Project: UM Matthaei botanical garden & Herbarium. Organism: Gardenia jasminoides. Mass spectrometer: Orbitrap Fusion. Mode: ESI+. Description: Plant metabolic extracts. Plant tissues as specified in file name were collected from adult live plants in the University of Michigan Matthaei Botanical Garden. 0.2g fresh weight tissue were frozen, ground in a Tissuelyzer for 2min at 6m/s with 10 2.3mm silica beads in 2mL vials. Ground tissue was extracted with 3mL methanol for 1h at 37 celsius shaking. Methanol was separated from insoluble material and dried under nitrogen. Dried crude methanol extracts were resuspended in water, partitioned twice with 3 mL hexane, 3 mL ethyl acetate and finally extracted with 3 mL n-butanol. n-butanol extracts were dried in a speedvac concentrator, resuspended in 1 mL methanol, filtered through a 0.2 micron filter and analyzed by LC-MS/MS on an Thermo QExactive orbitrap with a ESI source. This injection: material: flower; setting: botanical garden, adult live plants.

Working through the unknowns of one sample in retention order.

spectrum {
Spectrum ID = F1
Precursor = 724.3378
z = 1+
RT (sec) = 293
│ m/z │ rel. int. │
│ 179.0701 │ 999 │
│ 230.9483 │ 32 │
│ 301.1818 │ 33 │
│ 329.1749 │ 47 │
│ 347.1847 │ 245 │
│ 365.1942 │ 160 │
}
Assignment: Likely formula C32H50O17 ([M+NH4]+, ion C32H54NO17+). This ion alone may not settle the call. Confidence 0.84.
Fragment ions: 179.0701 C10H11O3+; 329.1749 C20H25O4+; 347.1847 C20H27O5+

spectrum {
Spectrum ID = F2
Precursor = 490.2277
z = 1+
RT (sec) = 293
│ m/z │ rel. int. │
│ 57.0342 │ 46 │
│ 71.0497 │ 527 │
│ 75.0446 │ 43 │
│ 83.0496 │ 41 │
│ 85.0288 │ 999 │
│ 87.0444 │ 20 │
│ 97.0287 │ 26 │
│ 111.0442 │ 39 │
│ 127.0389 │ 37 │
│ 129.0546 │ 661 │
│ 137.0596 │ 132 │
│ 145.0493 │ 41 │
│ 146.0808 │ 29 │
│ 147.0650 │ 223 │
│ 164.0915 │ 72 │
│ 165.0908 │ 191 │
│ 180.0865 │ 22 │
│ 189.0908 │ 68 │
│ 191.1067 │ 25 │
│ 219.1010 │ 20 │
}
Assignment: [M+NH4]+ of C22H32O11; a weak lead is Eugenol rutinoside, C=CCc1ccc(OC2OC(COC3OC(C)C(O)C(O)C3O)C(O)C(O)C2O)c(OC)c1 or something close to it. Confidence 0.52.
Possible structures for C22H32O11 [M+NH4]+ (probability): Eugenol rutinoside, C=CCc1ccc(OC2OC(COC3OC(C)C(O)C(O)C3O)C(O)C(O)C2O)c(OC)c1: 35%; something else: 65%
Fragment ions: 57.0342 C3H5O+; 71.0497 C4H7O+; 75.0446 C3H7O2+; 83.0496 C5H7O+; 85.0288 C4H5O2+; 129.0546 C6H9O3+; 137.0596 C8H9O2+; 145.0493 C6H9O4+; 147.0650 C6H11O4+; 164.0915 C6H14NO4+; 165.0908 C10H13O2+; 189.0908 C12H13O2+

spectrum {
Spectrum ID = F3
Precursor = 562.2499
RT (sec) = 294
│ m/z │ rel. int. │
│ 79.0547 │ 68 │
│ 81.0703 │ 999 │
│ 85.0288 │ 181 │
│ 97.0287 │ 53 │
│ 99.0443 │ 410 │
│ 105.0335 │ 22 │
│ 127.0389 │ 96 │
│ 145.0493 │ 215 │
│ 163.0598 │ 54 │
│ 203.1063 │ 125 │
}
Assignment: Ion formula probably C25H40NO13+. This ion alone may not settle the call. Confidence 0.90.
Fragment ions: 79.0547 C6H7+; 81.0703 C6H9+; 85.0288 C4H5O2+; 97.0287 C5H5O2+; 99.0443 C5H7O2+; 127.0389 C6H7O3+; 145.0493 C6H9O4+; 163.0598 C6H11O5+; 203.1063 C13H15O2+

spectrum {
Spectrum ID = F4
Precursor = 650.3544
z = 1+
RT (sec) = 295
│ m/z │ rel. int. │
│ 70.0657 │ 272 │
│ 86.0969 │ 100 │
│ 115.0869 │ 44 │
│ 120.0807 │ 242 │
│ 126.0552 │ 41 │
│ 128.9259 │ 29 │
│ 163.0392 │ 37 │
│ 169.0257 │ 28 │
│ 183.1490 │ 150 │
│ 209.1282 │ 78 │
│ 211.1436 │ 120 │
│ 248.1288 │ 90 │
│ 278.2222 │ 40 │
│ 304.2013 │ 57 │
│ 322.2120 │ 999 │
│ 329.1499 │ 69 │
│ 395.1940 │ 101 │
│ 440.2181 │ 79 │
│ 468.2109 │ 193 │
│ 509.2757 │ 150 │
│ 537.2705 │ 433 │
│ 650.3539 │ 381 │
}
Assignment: By mass alone: 120.0807 C8H10N+, 86.0969 C5H12N+. Often a marker: 120.0807 (phenylalanine immonium); isomers are possible.

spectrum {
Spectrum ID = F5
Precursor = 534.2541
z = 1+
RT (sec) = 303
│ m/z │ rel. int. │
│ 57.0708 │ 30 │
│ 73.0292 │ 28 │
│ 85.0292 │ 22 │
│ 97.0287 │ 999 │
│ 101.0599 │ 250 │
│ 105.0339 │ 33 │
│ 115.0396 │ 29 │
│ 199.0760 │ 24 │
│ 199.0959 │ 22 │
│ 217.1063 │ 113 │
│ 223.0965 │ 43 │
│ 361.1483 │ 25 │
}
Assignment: Likely formula C24H36O12 ([M+NH4]+, ion C24H40NO12+). Confidence 0.74.
Possible structures for C24H36O12 [M+NH4]+ (probability): CC(C)CC(=O)OCC1(O)COC(OC2C(Oc3ccc(CCO)cc3)OC(CO)C(O)C2O)C1O: 17%; CCC(C)C(=O)OCC1(O)COC(OC2C(Oc3ccc(CCO)cc3)OC(CO)C(O)C2O)C1O: 15%; something else: 68%
Fragment ions: 97.0287 C5H5O2+; 101.0599 C5H9O2+; 217.1063 C10H17O5+; 223.0965 C12H15O4+

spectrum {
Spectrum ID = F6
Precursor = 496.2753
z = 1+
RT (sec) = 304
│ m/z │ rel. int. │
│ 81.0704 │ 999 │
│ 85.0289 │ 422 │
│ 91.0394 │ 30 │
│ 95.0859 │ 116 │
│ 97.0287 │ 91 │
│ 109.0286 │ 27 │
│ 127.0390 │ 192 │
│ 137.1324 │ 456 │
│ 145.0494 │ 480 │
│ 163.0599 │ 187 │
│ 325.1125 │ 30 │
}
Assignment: [M+NH4]+ of C22H38O11; a weak lead is Jasminoside N, CC(C)=CCCC(C)=CCOC1OC(COC2OC(CO)C(O)C(O)C2O)C(O)C(O)C1O or something close to it. Confidence 0.51.
Possible structures for C22H38O11 [M+NH4]+ (probability): Jasminoside N, CC(C)=CCCC(C)=CCOC1OC(COC2OC(CO)C(O)C(O)C2O)C(O)C(O)C1O: 12%; C=CC(C)(CCC=C(C)C)OC1OC(CO)C(OC2OC(CO)C(O)C(O)C2O)C(O)C1O: 9%; CC(C)=CCCC(C)=CCOC1OC(CO)C(OC2OC(CO)C(O)C(O)C2O)C(O)C1O: 6%; C=CC(C)(CCC=C(C)C)OC1OC(COC2OC(CO)C(O)C(O)C2O)C(O)C(O)C1O (in silico): 3%; something else: 70%
Fragment ions: 81.0704 C6H9+; 85.0289 C4H5O2+; 95.0859 C7H11+; 97.0287 C5H5O2+; 127.0390 C6H7O3+; 137.1324 C10H17+; 145.0494 C6H9O4+; 163.0599 C6H11O5+

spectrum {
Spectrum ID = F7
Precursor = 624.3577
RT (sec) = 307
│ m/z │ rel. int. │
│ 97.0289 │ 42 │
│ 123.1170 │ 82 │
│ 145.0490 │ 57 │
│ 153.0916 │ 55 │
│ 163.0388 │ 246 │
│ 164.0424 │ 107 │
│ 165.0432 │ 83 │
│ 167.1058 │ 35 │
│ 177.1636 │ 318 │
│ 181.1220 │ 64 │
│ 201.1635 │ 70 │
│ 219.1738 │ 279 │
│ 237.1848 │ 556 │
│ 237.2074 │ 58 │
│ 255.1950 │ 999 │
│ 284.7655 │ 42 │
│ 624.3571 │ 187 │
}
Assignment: Ion formula probably C29H54NO13+. This scan alone may not settle the call. Confidence 0.68.
Fragment ions: 97.0289 C5H5O2+; 123.1170 C9H15+; 145.0490 C6H9O4+; 153.0916 C9H13O2+; 163.0388 C9H7O3+; 177.1636 C13H21+; 181.1220 C11H17O2+; 201.1635 C15H21+; 219.1738 C15H23O+; 237.1848 C15H25O2+; 255.1950 C15H27O3+; 624.3571 precursor

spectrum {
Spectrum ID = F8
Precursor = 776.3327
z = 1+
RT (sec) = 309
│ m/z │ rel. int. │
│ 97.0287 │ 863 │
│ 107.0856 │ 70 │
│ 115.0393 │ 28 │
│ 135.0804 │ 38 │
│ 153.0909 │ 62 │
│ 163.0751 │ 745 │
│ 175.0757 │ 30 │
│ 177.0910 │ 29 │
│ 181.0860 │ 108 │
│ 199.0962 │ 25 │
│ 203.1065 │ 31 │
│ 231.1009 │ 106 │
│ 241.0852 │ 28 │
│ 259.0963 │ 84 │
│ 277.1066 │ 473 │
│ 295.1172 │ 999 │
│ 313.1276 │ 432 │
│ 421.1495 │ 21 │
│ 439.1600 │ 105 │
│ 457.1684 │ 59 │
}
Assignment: Ion formula probably C35H54NO18+. This scan alone may not settle the call. Confidence 0.73.
Fragment ions: 97.0287 C5H5O2+; 107.0856 C8H11+; 153.0909 C9H13O2+; 163.0751 C10H11O2+; 181.0860 C10H13O3+; 231.1009 C14H15O3+; 259.0963 C15H15O4+; 277.1066 C15H17O5+; 295.1172 C15H19O6+; 313.1276 C15H21O7+; 439.1600 C21H27O10+
